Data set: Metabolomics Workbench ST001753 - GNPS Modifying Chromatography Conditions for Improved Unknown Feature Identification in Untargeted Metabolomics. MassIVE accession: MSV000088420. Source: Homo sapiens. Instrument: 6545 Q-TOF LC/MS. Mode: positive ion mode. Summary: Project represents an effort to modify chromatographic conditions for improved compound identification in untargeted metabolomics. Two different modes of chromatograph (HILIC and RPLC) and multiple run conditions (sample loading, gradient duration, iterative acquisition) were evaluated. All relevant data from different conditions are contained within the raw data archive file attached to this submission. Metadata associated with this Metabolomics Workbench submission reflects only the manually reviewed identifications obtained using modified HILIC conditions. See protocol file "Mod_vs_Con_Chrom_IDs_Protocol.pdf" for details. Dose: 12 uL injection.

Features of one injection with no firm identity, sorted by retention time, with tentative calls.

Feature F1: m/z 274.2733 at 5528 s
70.0640 5 C4H8N+
71.0800 3
85.1012 10 C6H13+
86.0986 5
88.0748 12 C4H10NO+
102.0908 13 C5H12NO+
106.0852 15 C4H12NO2+
165.0865 2
230.2413 5
274.2728 100 precursor
Annotation?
[M+H]+ of C16H35NO2; a weak lead is Lauryldiethanolamine, CCCCCCCCCCCCN(CCO)CCO or something close to it. Confidence 0.61.
Structure candidates, most likely first: 0.61 Lauryldiethanolamine, CCCCCCCCCCCCN(CCO)CCO as [M+H]+ | 0.30 Palmitic acid, CCCCCCCCCCCCCCCC(=O)O as [M+NH4]+ | 0.09 something else

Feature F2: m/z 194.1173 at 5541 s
58.0646 85 C3H8N+
107.0462 4
121.0605 13
135.0440 100 C8H7O2+
135.0888 1
194.1161 52 precursor
What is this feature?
[M]+ of C11H16NO2; best candidate, uncertain: (4-carboxyphenyl)methyl-trimethylazanium, C[N+](C)(C)Cc1ccc(C(=O)O)cc1. Confidence 0.57.
Structure candidates for C11H16NO2 [M]+, most likely first: 0.57 (4-carboxyphenyl)methyl-trimethylazanium, C[N+](C)(C)Cc1ccc(C(=O)O)cc1 | 0.06 (3-carboxyphenyl)methyl-trimethylazanium, C[N+](C)(C)Cc1cccc(C(=O)O)c1 | 0.37 something else

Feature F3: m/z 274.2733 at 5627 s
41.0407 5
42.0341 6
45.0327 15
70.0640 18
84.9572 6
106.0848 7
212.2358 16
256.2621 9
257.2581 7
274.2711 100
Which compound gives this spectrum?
Mass differences fit H2O to 256.2621. Formula candidates: C16H36NO2+ 0.82. Top candidate: [M+H]+ of C16H35NO2. Under C16H36NO2+: fragments: 256.2621 C16H34NO+, 212.2358 C14H30N+, 45.0327 C2H5O+, 42.0341 C2H4N+. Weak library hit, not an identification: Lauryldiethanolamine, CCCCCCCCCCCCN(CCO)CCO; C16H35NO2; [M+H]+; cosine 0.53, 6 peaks.

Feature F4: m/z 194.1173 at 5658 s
58.0663 21
82.0644 2
107.0508 30
135.0433 100 C8H7O2+
136.1417 2
143.8564 2
176.1049 2
194.1159 42 precursor
Annotation?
Composition C11H16NO2+; not identified further. A better scan would help confirm this. Confidence 0.98.

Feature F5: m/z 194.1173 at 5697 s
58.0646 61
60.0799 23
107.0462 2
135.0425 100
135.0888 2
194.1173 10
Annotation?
Composition C11H16NO2+; not identified further. A better scan would help confirm this. Much of the strong signal is not assigned to this ion.

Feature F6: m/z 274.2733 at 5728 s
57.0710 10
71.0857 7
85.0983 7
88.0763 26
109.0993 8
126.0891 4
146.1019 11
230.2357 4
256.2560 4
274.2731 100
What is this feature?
Composition C16H36NO2+; not identified further.

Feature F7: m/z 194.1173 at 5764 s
58.0658 54 C3H8N+
70.0293 23 C3H4NO+
70.0663 1
107.0479 56
110.0947 16
135.0435 100 C8H7O2+
135.0884 2
136.1781 3
190.8825 2
194.1174 37 precursor
Annotation?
[M]+ of C11H16NO2; best candidate, uncertain: (4-carboxyphenyl)methyl-trimethylazanium, C[N+](C)(C)Cc1ccc(C(=O)O)cc1. Confidence 0.55.
Structure candidates for C11H16NO2 [M]+, most likely first: 0.55 (4-carboxyphenyl)methyl-trimethylazanium, C[N+](C)(C)Cc1ccc(C(=O)O)cc1 | 0.06 (3-carboxyphenyl)methyl-trimethylazanium, C[N+](C)(C)Cc1cccc(C(=O)O)c1 | 0.39 something else

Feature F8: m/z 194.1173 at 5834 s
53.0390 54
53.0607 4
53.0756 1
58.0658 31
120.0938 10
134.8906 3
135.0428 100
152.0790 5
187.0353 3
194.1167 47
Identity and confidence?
Composition C11H16NO2+; not identified further. A better scan would help confirm this.

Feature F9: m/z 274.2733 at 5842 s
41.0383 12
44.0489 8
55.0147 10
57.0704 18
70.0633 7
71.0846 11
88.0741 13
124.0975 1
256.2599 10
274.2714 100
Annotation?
Low-mass fragments fit 71.0846 C5H11+, 57.0704 C4H9+, 44.0489 C2H6N+, 41.0383 C3H5+.

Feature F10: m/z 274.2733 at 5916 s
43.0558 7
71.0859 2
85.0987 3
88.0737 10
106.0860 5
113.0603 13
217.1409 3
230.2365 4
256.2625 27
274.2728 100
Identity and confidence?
Composition C16H36NO2+; not identified further.

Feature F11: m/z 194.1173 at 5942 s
58.0651 40 C3H8N+
84.0448 4 C4H6NO+
107.0466 6
135.0434 100 C8H7O2+
137.1187 9
194.1150 19
Identity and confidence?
[M]+ of C11H16NO2; best candidate, uncertain: (4-carboxyphenyl)methyl-trimethylazanium, C[N+](C)(C)Cc1ccc(C(=O)O)cc1. Confidence 0.58.
Structure candidates for C11H16NO2 [M]+, most likely first: 0.58 (4-carboxyphenyl)methyl-trimethylazanium, C[N+](C)(C)Cc1ccc(C(=O)O)cc1 | 0.06 (3-carboxyphenyl)methyl-trimethylazanium, C[N+](C)(C)Cc1cccc(C(=O)O)c1 | 0.36 something else

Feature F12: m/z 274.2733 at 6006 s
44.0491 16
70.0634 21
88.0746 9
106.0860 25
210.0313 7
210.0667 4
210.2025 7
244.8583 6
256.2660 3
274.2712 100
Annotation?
Low-mass fragments fit 106.0860 C4H12NO2+, 88.0746 C4H10NO+, 44.0491 C2H6N+.

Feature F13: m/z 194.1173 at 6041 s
44.0507 36
58.0642 24 C3H8N+
94.0628 14
107.0489 14 C7H7O+
107.0713 2
135.0443 100 C8H7O2+
144.0774 12
Best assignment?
[M]+ of C11H16NO2; best candidate, uncertain: (4-carboxyphenyl)methyl-trimethylazanium, C[N+](C)(C)Cc1ccc(C(=O)O)cc1. Confidence 0.55.
Structure candidates for C11H16NO2 [M]+, most likely first: 0.55 (4-carboxyphenyl)methyl-trimethylazanium, C[N+](C)(C)Cc1ccc(C(=O)O)cc1 | 0.06 (3-carboxyphenyl)methyl-trimethylazanium, C[N+](C)(C)Cc1cccc(C(=O)O)c1 | 0.39 something else

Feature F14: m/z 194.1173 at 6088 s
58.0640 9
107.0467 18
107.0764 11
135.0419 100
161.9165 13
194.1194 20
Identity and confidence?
Composition C11H16NO2+; not identified further. Much of the strong signal is not assigned to this ion.

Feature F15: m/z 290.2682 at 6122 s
44.0498 12 C2H6N+
56.0493 9 C3H6N+
57.0704 11 C4H9+
58.0655 12 C3H8N+
74.0608 11 C3H8NO+
104.0710 12 C4H10NO2+
111.0451 12
122.0791 15
242.2473 65 C15H32NO+
290.2673 100 precursor
Annotation?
[M+H]+ of C16H35NO3; a weak lead is N,N-bis(2-hydroxyethyl)dodecan-1-amine oxide, CCCCCCCCCCCC[N+]([O-])(CCO)CCO or something close to it. Confidence 0.56.
Structure candidates for C16H35NO3 [M+H]+, most likely first: 0.56 N,N-bis(2-hydroxyethyl)dodecan-1-amine oxide, CCCCCCCCCCCC[N+]([O-])(CCO)CCO | 0.44 something else
